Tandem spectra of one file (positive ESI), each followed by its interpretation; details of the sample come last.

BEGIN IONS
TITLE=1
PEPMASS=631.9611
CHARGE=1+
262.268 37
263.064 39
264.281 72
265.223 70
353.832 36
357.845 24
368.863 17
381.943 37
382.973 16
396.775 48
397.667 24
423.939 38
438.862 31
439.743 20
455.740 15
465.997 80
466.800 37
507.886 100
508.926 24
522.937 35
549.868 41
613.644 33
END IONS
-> Likely inorganic or metal-containing ion. Eluted at 34.9 min.

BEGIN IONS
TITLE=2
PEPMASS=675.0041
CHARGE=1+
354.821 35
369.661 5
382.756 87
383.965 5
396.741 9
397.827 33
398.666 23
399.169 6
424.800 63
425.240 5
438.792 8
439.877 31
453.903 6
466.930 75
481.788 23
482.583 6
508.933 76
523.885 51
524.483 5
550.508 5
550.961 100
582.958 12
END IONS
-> Likely inorganic or metal-containing ion. Eluted at 34.9 min.

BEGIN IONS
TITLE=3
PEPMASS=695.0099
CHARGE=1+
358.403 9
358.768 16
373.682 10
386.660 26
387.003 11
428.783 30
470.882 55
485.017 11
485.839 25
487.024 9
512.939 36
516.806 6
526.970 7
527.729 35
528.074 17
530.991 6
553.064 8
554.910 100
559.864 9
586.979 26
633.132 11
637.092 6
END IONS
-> Likely inorganic or metal-containing ion. Eluted at 34.9 min.

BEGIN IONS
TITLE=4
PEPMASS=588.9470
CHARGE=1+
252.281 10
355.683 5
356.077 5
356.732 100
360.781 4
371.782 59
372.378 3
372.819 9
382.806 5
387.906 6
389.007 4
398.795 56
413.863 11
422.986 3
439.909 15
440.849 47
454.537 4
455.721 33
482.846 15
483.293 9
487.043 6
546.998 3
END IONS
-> Likely inorganic or metal-containing ion. Eluted at 34.9 min.

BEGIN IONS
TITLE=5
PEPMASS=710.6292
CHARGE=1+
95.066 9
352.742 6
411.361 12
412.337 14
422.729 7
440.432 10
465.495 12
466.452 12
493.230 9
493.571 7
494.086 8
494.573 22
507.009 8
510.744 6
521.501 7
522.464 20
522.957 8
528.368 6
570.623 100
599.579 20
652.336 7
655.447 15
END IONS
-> Tentative composition C43H84NO6+. This scan alone may not settle the call. Eluted at 34.9 min.

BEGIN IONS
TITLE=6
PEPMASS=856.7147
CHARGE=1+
86.057 8
146.971 4
184.086 100
264.291 4
658.673 3
673.652 26 C48H83N+•
797.533 8
END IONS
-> A weak lead: PC O-42:2, C50H98NO7P, [M+H]+. This scan alone may not settle the call. Eluted at 34.9 min.

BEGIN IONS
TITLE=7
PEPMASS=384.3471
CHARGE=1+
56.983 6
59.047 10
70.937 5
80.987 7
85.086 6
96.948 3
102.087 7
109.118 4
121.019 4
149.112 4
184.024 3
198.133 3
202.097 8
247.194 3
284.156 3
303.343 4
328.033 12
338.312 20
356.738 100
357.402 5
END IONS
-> Tentative composition C23H46NO3+. Much of the strong signal is not assigned to this ion. Eluted at 34.9 min.

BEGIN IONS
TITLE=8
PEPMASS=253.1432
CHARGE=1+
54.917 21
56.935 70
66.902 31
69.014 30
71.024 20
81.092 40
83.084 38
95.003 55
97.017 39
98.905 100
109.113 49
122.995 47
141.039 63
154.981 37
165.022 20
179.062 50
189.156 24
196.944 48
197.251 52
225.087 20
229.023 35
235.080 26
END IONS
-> No annotation. Eluted at 34.9 min.

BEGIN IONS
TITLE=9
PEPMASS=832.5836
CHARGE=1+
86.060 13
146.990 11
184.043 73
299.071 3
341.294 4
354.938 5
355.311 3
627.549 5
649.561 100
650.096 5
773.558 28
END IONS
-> Ion formula C46H84NNaO8P+; adduct and structure open. This scan alone may not settle the call. Eluted at 34.9 min.

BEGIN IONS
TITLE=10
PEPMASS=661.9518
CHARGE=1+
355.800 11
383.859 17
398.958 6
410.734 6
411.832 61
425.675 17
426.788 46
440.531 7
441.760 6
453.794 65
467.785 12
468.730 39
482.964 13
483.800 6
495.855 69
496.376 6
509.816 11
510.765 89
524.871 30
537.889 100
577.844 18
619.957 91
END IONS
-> Likely inorganic or metal-containing ion. Eluted at 34.9 min.

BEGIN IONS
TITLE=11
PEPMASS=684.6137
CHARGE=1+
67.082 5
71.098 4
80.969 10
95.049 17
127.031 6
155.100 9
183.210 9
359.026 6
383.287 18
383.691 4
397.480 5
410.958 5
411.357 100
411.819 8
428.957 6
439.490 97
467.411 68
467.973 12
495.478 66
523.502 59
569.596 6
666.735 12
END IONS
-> Tentative composition C41H82NO6+. Eluted at 34.9 min.

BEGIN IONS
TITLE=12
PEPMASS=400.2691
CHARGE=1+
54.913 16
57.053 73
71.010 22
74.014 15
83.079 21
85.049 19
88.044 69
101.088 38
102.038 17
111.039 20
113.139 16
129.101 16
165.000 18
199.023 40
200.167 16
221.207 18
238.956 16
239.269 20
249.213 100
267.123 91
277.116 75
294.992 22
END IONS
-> Tentative composition C21H38NO6+. This scan alone may not settle the call. Much of the strong signal is not assigned to this ion. Eluted at 34.9 min.

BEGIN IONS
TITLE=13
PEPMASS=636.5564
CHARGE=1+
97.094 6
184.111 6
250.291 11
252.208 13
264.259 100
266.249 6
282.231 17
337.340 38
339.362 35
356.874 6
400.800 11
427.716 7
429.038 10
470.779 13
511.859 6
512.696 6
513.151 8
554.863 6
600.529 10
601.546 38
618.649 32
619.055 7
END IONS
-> Tentative composition C39H74NO5+. Much of the strong signal is not assigned to this ion. Eluted at 34.9 min.

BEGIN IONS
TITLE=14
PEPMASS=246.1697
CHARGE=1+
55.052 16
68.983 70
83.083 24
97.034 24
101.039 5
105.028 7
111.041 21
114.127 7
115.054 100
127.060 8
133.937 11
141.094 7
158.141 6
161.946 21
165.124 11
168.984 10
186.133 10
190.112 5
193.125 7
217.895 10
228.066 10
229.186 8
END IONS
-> Tentative composition C12H24NO4+. Much of the strong signal is not assigned to this ion. Eluted at 34.9 min.

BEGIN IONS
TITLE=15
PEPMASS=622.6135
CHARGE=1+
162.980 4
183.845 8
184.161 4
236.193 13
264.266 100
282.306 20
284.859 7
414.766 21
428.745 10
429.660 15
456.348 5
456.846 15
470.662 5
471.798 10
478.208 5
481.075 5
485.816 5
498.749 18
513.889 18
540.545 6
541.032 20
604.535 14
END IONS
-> Tentative composition C40H80NO3+. Eluted at 34.9 min.

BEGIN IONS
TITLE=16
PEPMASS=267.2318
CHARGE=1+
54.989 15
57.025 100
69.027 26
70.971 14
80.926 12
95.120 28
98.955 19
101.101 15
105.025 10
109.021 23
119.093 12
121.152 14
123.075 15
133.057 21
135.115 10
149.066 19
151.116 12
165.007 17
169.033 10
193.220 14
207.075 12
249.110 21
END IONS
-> Tentative composition C17H31O2+. Much of the strong signal is not assigned to this ion. Eluted at 35.0 min.

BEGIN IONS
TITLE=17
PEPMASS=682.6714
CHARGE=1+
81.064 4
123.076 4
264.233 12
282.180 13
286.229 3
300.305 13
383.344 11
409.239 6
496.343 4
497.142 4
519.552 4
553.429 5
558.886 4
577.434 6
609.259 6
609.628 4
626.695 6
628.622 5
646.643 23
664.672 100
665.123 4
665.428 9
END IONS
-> Ion formula C43H88NO4+; adduct and structure open. This scan alone may not settle the call. Much of the strong signal is not assigned to this ion. Eluted at 35.0 min.

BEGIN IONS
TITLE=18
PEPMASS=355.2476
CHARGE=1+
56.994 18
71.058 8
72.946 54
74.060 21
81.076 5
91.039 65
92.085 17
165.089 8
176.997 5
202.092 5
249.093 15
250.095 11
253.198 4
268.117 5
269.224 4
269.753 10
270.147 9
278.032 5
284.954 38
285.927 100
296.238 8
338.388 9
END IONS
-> Tentative composition C20H35O5+. Another ion of the same compound would help confirm this. Much of the strong signal is not assigned to this ion. Eluted at 35.0 min.

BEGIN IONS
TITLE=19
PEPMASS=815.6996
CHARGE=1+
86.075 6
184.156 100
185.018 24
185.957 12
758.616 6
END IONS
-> A weak lead: SM 42:1;O2, C47H95N2O6P, [M+H]+. Eluted at 35.0 min.

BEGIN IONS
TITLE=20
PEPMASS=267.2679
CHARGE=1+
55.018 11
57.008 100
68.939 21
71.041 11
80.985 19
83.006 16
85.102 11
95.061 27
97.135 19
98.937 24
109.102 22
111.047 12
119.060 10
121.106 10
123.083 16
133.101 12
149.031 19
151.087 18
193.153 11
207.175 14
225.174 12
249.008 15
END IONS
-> Unassigned. Eluted at 35.0 min.

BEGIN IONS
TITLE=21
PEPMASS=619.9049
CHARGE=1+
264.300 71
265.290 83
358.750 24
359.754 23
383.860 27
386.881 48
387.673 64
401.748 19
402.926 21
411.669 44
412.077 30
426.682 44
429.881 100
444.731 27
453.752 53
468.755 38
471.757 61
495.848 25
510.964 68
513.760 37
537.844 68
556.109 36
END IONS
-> Likely inorganic or metal-containing ion. Eluted at 35.0 min.

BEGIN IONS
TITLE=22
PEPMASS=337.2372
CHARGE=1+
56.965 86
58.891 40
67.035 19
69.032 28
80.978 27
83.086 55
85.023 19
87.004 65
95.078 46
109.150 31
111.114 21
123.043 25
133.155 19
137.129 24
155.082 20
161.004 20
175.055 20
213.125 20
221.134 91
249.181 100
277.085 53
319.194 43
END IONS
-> Tentative composition C20H33O4+. Eluted at 35.0 min.

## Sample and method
Organism or sample type: Homo sapiens
Acquired on: Orbitrap Eclipse
Study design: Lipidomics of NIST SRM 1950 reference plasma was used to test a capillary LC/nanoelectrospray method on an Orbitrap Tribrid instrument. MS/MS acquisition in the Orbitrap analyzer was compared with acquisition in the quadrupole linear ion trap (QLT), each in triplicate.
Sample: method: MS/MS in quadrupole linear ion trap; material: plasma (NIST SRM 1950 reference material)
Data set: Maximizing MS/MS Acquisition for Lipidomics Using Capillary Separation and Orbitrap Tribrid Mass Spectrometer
Tags: lipidomics, nanoLC, tribrid instrument
